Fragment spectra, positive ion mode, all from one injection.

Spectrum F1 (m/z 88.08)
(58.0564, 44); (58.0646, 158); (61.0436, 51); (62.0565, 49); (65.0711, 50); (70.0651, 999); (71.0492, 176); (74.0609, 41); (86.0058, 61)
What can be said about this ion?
No annotation. RT = 1015 s

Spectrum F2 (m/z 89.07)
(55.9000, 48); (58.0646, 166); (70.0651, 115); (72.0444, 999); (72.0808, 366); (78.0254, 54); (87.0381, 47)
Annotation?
No confident match or formula. RT = 1020 s

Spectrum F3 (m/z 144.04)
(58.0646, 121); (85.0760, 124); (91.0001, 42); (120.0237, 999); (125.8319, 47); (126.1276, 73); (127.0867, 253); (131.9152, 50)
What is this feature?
Not annotated. RT = 1024 s

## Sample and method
Source given for the study: environmental samples
Acquired on: LTQ Orbitrap Velos Pro
Preparation in this study: Filtered stream water, nano-HPLC on in-house C18 column (ACN/water/formic acid gradient), LTQ Orbitrap Velos Pro, positive ESI, data-dependent top 5 CID MS2.
Time: day 28
Treatment: DBNPA biocide
Health: hydraulic fracturing impacted
Setting: Laurel stream
Material: stream water
Microcosm type: biotic
Project: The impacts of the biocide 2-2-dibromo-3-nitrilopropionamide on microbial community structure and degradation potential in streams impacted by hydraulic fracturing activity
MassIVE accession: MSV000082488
